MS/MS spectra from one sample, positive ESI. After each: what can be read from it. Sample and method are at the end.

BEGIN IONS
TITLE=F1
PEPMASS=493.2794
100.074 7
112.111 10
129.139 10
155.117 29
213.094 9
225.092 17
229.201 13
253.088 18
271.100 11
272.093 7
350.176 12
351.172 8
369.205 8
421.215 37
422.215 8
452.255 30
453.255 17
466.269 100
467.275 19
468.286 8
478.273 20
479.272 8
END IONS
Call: Tentative composition C28H37N4O4+. The call may need more than this one scan. Estimated probability 0.60. RT 2.8 min.
Fragment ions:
- 466.269 = C27H36N3O4+ loss of HCN
- 452.255 = C26H34N3O4+ loss of C2H3N
- 369.205 = C23H29O4+
- 351.172 = C26H23O+
- 229.201 = C11H25N4O+
- 155.117 = C8H15N2O+
- 129.139 = C7H17N2+
- 112.111 = C7H14N+

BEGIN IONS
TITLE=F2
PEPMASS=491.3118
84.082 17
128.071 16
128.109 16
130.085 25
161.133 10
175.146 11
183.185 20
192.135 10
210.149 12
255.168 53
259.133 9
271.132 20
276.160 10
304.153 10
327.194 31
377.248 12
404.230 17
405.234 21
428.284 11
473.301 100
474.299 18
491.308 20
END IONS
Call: Tentative composition C27H43N2O6+. A better scan would help confirm this. Estimated probability 0.74. RT 4.9 min.
Fragment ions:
- 491.308 = C27H43N2O6+ precursor
- 473.301 = C27H41N2O5+ loss of H2O
- 405.234 = C22H33N2O5+ loss of C5H10O
- 327.194 = C21H27O3+
- 304.153 = C17H22NO4+
- 271.132 = C17H19O3+
- 255.168 = C13H23N2O3+
- 210.149 = C12H20NO2+
- 192.135 = C12H18NO+
- 183.185 = C11H23N2+
- 175.146 = C13H19+
- 161.133 = C12H17+
- 130.085 = C6H12NO2+
- 128.071 = C6H10NO2+

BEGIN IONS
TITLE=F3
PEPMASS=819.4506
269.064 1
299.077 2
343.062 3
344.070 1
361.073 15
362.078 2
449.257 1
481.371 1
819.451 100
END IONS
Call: [M+Na]+ of C42H68O14; a weak lead is Soyasaponin III, CC1(C)CC(O)C2(C)CCC3(C)C(=CCC4C5(C)CCC(OC6OC(C(=O)O)C(O)C(O)C6OC6OC(CO)C(O)C(O)C6O)C(C)(CO)C5CCC43C)C2C1 or something close to it. Likely class: Prenol lipids. Estimated probability 0.58. RT 5.4 min.
Candidates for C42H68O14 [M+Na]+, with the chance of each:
- Soyasaponin III, CC1(C)CC(O)C2(C)CCC3(C)C(=CCC4C5(C)CCC(OC6OC(C(=O)O)C(O)C(O)C6OC6OC(CO)C(O)C(O)C6O)C(C)(CO)C5CCC43C)C2C1 58%
- CC1(C)CC2C3=CCC4C5(C)CCC(OC6OC(C(=O)O)C(O)C(O)C6OC6OC(CO)C(O)C(O)C6O)C(C)(CO)C5CCC4(C)C3(C)CCC2(C)CC1O 6%
- CC1(C)CCC2(CO)C(O)CC3(C)C(=CCC4C5(C)CCC(OC6OC(C(=O)O)C(O)C(O)C6OC6OC(CO)C(O)C(O)C6O)C(C)(C)C5CCC43C)C2C1 6%
- something else 30%
Fragment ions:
- 819.451 = C42H68NaO14+ precursor
- 481.371 = C25H53O8+
- 299.077 = C13H15O8+
- 269.064 = C12H13O7+

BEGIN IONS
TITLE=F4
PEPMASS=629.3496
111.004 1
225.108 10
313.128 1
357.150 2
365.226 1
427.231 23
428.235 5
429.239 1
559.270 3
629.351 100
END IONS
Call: Tentative composition C30H54NaO12+. Estimated probability 0.76. RT 6.0 min.
Fragment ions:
- 629.351 = C30H54NaO12+ precursor
- 559.270 = C25H44NaO12+ loss of C5H10
- 365.226 = C19H34NaO5+
- 225.108 = C10H18NaO4+
- 111.004 = C3H4NaO3+

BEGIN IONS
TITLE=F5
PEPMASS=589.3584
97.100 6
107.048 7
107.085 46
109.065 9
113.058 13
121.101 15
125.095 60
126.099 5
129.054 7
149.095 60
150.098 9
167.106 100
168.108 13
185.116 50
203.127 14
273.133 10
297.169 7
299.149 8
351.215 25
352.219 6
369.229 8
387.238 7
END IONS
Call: Fragments with one fitting formula: 121.101 C9H13+, 107.085 C8H11+, 97.100 C7H13+. No confident formula. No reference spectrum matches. RT 6.0 min.

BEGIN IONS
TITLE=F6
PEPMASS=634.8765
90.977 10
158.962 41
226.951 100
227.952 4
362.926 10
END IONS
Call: Likely inorganic or metal-containing ion. Estimated probability 0.80. RT 12.2 min.

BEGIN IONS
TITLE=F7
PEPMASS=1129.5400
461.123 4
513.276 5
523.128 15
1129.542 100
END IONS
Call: Tentative composition C53H86NaO24+. RT 4.0 min.

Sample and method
Source: Mus musculus
Mass spectrometer: maXis
This injection: time: post-injection day 1; extract: 50% methanol; treatment: DREADD stimulation; latitude and longitude as deposited: 34.15 N, 118.14 W; material: fecal pellet; genotype: ChAT-Cre; method: C18 UHPLC maXis positive
Title: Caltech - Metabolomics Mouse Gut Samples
